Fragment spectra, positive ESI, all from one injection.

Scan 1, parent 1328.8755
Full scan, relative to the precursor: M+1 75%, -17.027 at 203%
928.6969:4 766.6541:5 604.6020:35 586.5898:8 282.2785:12 264.2685:100[C18H34N+] 252.2690:8[C17H34N+] 236.2370:9 204.0869:34[C8H14NO5+] 186.0764:12[C8H12NO4+] 184.0733:4 144.0655:6[C6H10NO3+] 138.0550:6[C7H8NO2+] 126.0552:17[C6H8NO2+]
Annotation: Tentatively CCCCCCCCCCCCCC=CC(O)C(COC1OC(CO)C(OC2OC(CO)C(O)C(OC3OC(CO)C(O)C(OC4OC(CO)C(O)C(O)C4O)C3NC(C)=O)C2O)C(O)C1O)NC(=O)CCCCCCCCCCCCCCCCCCCCC or a related isomer (C66H122N2O23, [M+NH4]+). Elutes at 3.0 min. Energy setting: 30.

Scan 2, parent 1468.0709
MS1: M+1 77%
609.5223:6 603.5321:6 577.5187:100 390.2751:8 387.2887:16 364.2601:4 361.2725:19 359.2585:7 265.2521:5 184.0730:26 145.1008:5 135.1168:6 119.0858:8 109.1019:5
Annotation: No annotation. Elutes at 2.9 min. Energy setting: 30.

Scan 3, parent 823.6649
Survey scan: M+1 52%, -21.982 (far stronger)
745.9695:54 640.6060:100 348.8289:57 188.0584:53 184.0735:56 158.8560:46 154.1115:51 134.9868:54 86.0971:51[C5H12N+] 74.0981:43
Annotation: C46H93N2NaO6P+; most likely C46H93N2O6P as [M+Na]+. No structure assigned. Likely class: Sphingolipids. This scan alone may not settle the call. Elutes at 3.2 min. Energy setting: 30.

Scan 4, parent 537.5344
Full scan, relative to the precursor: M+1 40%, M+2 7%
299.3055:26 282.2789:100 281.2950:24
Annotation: Composition C34H69N2O2+; not identified further. Elutes at 3.0 min. Energy setting: 30.

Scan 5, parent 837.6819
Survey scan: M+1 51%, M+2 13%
184.0733:100[C5H15NO4P+] 125.0001:3 86.0972:7[C5H12N+]
Annotation: C49H94N2O6P+; most likely C49H93N2O6P as [M+H]+. No structure assigned. Elutes at 3.0 min. Energy setting: 30.

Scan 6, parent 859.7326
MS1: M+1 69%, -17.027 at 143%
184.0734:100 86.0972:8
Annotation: [M+H]+ of PC O-42:1, C50H100NO7P. The selected precursor is its M+1 isotope peak. Elutes at 3.1 min. Energy setting: 30.

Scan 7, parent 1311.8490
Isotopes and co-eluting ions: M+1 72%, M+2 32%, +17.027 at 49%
604.6025:26 586.5915:9 282.2791:15[C18H36NO+] 264.2685:100[C18H34N+] 252.2688:8[C17H34N+] 236.2375:8[C16H30N+] 204.0867:22[C8H14NO5+] 186.0761:11[C8H12NO4+] 144.0655:6[C6H10NO3+] 138.0550:7[C7H8NO2+] 126.0553:21[C6H8NO2+]
Annotation: Tentatively GA1 d18:1/22:0, CCCCCCCCCCCCCC=CC(O)C(COC1OC(CO)C(OC2OC(CO)C(OC3OC(CO)C(O)C(OC4OC(CO)C(O)C(O)C4O)C3NC(C)=O)C(O)C2O)C(O)C1O)NC(=O)CCCCCCCCCCCCCCCCCCCCC or a related isomer (C66H122N2O23, [M+H]+). Likely class: Sphingolipids. Elutes at 3.0 min. Energy setting: 30.

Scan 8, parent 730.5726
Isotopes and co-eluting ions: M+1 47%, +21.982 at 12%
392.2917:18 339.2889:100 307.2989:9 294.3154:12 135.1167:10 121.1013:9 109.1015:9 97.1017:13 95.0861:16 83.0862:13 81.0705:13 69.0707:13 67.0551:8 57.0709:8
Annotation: Composition C41H81NO7P+; not identified further. Elutes at 3.1 min. Energy setting: 30.

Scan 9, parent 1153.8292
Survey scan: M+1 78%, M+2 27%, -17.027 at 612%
961.8652:8[C57H117O10+ (loss of C3N2O8)] 675.0955:10 632.6327:19 621.1194:8 614.6213:10 548.5048:7 488.9778:7 385.9237:8 282.2803:12[C18H36NO+] 264.2686:100[C18H34N+] 252.2675:9 213.7747:7 176.1654:8[C9H22NO2+] 85.0292:7[C4H5O2+]
Annotation: C60H117N2O18+; most likely C60H113NO18 as [M+NH4]+. No structure assigned. Likely class: Sphingolipids. Elutes at 3.1 min. Energy setting: 30.
Candidates for C60H113NO18 [M+NH4]+, with the chance of each: CCCCCCCCCCCCCC=CC(O)C(COC1OC(CO)C(O)C(OC2OC(CO)C(O)C(O)C2O)C1OC1OC(CO)C(O)C(O)C1O)NC(=O)CCCCCCCCCCCCCCCCCCCCCCC 0.30; CCCCCCCCCCCCCC=CC(O)C(COC1OC(CO)C(OC2OC(CO)C(OC3OC(CO)C(O)C(O)C3O)C(O)C2O)C(O)C1O)NC(=O)CCCCCCCCCCCCCCCCCCCCCCC 0.15; iGb3Cer d18:1/24:0, CCCCCCCCCCCCCC=CC(O)C(COC1OC(CO)C(OC2OC(CO)C(O)C(OC3OC(CO)C(O)C(O)C3O)C2O)C(O)C1O)NC(=O)CCCCCCCCCCCCCCCCCCCCCCC 0.12; CCCCCCCCCCCCCC=CC(O)C(COC1OC(COC2OC(CO)C(OC3OC(CO)C(O)C(O)C3O)C(O)C2O)C(O)C(O)C1O)NC(=O)CCCCCCCCCCCCCCCCCCCCCCC 0.07; not listed 0.36

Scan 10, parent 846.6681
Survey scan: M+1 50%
184.0733:100 86.0970:4[C5H12N+]
Annotation: Best ion formula, uncertain: C49H94NNaO6P+. This ion alone may not settle the call. Elutes at 3.0 min. Energy setting: 30.

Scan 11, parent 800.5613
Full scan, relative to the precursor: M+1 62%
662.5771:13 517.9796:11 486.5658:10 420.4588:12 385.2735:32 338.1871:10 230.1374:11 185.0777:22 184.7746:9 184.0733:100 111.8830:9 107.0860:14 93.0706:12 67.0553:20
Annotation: No annotation. Elutes at 2.9 min. Energy setting: 30.

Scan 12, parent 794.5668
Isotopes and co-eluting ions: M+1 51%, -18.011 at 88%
653.5497:100 184.0733:89[C5H15NO4P+] 119.0859:13[C9H11+] 109.1016:12[C8H13+] 105.0703:11[C8H9+] 95.0862:25[C7H11+] 93.0706:14[C7H9+] 91.0549:16[C7H7+] 83.0863:12[C6H11+] 81.0706:23[C6H9+] 71.0864:12[C5H11+] 69.0708:12[C5H9+] 67.0551:18[C5H7+] 57.0709:16[C4H9+]
Annotation: Composition C45H81NO8P+; not identified further. Likely class: Glycerophospholipids. Elutes at 2.9 min. Energy setting: 30.

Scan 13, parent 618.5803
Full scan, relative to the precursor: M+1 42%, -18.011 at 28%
264.2688:100[C18H34N+] 262.2524:19 236.2371:43[C16H30N+] 126.8959:17 85.9801:15 84.0097:18 75.0335:15
Annotation: A weak lead: Cer 40:3;O2, C40H75NO3, [M+H]+. Elutes at 3.1 min. Energy setting: 30.

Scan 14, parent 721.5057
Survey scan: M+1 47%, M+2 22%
184.0728:4 59.0614:100[C2H7N2+]
Annotation: Best ion formula, uncertain: C44H70N2O4P+. This ion alone may not settle the call. Elutes at 3.0 min. Energy setting: 30.

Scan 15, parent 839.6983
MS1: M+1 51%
780.6085:8 656.6230:12 655.6152:8 654.6136:3 184.0733:100[C5H15NO4P+] 146.9818:8 124.9999:3 86.0972:15[C5H12N+]
Annotation: C49H96N2O6P+; most likely C49H95N2O6P as [M+H]+. No structure assigned. This scan alone may not settle the call. Elutes at 3.2 min. Energy setting: 30.

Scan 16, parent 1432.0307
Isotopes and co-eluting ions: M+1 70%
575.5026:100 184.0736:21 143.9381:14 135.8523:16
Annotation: Composition C78H149N2O16P2+; not identified further. This ion alone may not settle the call. Much of the strong signal is not assigned to this ion. Elutes at 2.8 min. Energy setting: 30.

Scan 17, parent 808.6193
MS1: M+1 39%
417.3352:100 392.2917:26 337.2727:24 184.0735:34[C5H15NO4P+] 135.1166:18[C10H15+] 121.1015:29[C9H13+] 109.1016:24[C8H13+] 107.0863:23[C8H11+] 95.0862:52[C7H11+] 93.0704:29[C7H9+] 91.0548:18[C7H7+] 81.0707:60[C6H9+] 69.0708:34[C5H9+] 67.0551:40[C5H7+]
Annotation: Composition C47H87NO7P+; not identified further. Likely class: Glycerophospholipids. This scan alone may not settle the call. Elutes at 3.1 min. Energy setting: 30.

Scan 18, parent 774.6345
633.5814:27[C41H77O4+ (loss of C3H12NO3P)] 185.0759:3 184.0733:100[C5H15NO4P+] 97.1016:4[C7H13+] 95.0862:6[C7H11+] 86.0971:6[C5H12N+] 85.1019:3 83.0862:5[C6H11+] 81.0705:5[C6H9+] 71.0863:4[C5H11+] 69.0708:3 57.0707:4[C4H9+]
Annotation: C44H89NO7P+; most likely C44H88NO7P as [M+H]+. No structure assigned. Likely class: Glycerophospholipids. The spectrum may be mixed. Elutes at 3.1 min. Energy setting: 30.

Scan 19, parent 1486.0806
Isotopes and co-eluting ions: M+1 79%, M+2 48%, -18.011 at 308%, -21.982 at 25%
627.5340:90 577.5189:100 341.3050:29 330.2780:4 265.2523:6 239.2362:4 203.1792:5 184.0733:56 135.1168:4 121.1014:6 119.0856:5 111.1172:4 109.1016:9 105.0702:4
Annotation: Composition C80H156N2NaO16P2+; not identified further. This ion alone may not settle the call. Much of the strong signal is not assigned to this ion. Elutes at 2.9 min. Energy setting: 30.

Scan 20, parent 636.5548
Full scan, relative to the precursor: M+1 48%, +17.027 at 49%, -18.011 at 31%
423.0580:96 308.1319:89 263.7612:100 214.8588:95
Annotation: Composition C39H74NO5+; not identified further. This scan alone may not settle the call. Much of the strong signal is not assigned to this ion. Elutes at 3.1 min. Energy setting: 30.

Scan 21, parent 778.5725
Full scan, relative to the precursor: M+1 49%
392.2928:27 387.2894:100 294.3154:20[C20H40N+] 121.1016:15[C9H13+] 119.0859:15[C9H11+] 107.0861:13[C8H11+] 105.0705:12[C8H9+] 95.0862:28[C7H11+] 93.0706:30[C7H9+] 91.0549:18[C7H7+] 81.0706:29[C6H9+] 79.0551:19[C6H7+] 69.0709:16[C5H9+] 67.0552:25[C5H7+]
Annotation: Likely the lipid PE O-38:3 (C43H82NO7P, [M+Na]+). This ion alone may not settle the call. Elutes at 3.0 min. Energy setting: 30.

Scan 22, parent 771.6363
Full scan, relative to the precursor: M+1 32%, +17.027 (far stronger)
630.6198:51[C42H80NO2+ (loss of C2H8NO4P)] 612.6074:100 390.3715:16 264.2685:69[C18H34N+] 262.2523:9 184.0738:9[C5H15NO4P+] 121.1011:7[C9H13+] 97.1019:7[C7H13+] 95.0862:6[C7H11+] 93.0703:8[C7H9+] 83.0862:6[C6H11+] 81.0707:6[C6H9+] 71.0862:6[C5H11+] 69.0706:8[C5H9+]
Annotation: Composition C44H88N2O6P+; not identified further. Likely class: Organic phosphoric acids and derivatives. Elutes at 3.1 min. Energy setting: 30.

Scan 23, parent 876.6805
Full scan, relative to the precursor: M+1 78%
184.0734:100[C5H15NO4P+] 125.0001:4[C2H6O4P+] 86.0971:7[C5H12N+]
Annotation: Likely the lipid PC O-44:6 (C52H94NO7P, [M+H]+). Elutes at 3.1 min. Energy setting: 30.

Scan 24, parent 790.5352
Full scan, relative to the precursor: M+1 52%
649.5192:100 184.0735:80[C5H15NO4P+] 131.0858:15[C10H11+] 121.1017:18[C9H13+] 109.1016:17[C8H13+] 97.1019:15[C7H13+] 95.0862:34[C7H11+] 93.0706:25[C7H9+] 91.0550:22[C7H7+] 83.0863:18[C6H11+] 81.0707:31[C6H9+] 79.0551:19[C6H7+] 69.0709:20[C5H9+] 67.0552:25[C5H7+]
Annotation: Composition C45H77NO8P+; not identified further. Elutes at 2.8 min. Energy setting: 30.

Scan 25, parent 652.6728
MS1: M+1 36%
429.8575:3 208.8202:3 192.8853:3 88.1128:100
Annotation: Candidate ion formulas, none certain: C46H86N+, score 0.53. Elutes at 3.1 min. Energy setting: 30.

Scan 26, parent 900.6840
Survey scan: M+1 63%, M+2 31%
352.1782:4 292.9531:5 268.7843:4 254.9790:4 184.0733:100[C5H15NO4P+] 173.1369:4 125.9325:4 100.0287:4 90.0662:4 86.0971:13[C5H12N+] 74.0390:4
Annotation: C54H95NO7P+; most likely C54H94NO7P as [M+H]+. No structure assigned. Likely class: Glycerophospholipids. Elutes at 3.1 min. Energy setting: 30.

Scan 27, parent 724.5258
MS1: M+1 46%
364.2606:56[C22H36O4+•] 361.2731:100 266.2838:44 203.1803:38[C15H23+] 184.0736:35[C5H15NO4P+] 133.1016:41[C10H13+] 119.0859:52[C9H11+] 105.0703:35[C8H9+] 95.0863:48[C7H11+] 93.0704:50[C7H9+] 91.0546:31[C7H7+] 83.0862:33[C6H11+] 81.0705:50[C6H9+] 67.0550:56[C5H7+]
Annotation: Composition C41H75NO7P+; not identified further. Likely class: Glycerophospholipids. Elutes at 2.9 min. Energy setting: 30.

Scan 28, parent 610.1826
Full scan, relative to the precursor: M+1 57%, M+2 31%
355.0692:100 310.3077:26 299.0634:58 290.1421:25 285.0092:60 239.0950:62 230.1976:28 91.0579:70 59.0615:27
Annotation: Likely siloxane background ion. Elutes at 3.0 min. Energy setting: 30.

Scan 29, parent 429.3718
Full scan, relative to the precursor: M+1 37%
429.3700:36[C29H49O2+ (precursor)] 256.1230:17 185.2286:16 183.7975:16 165.0916:100[C10H13O2+] 163.1117:24[C11H15O+] 119.9282:17 87.1115:15 57.0710:16[C4H9+]
Annotation: Best ion formula, uncertain: C29H49O2+. Elutes at 3.0 min. Energy setting: 30.

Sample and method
Sample origin: Homo sapiens
MS platform: Thermo Q Exactive Orbitrap
Run details: material: whole blood; method: reversed-phase C18, positive mode; extract: methanol; clinical group: MSUD after liver transplant; disease state: MSUD with transplant; sample source: Whole blood
Study: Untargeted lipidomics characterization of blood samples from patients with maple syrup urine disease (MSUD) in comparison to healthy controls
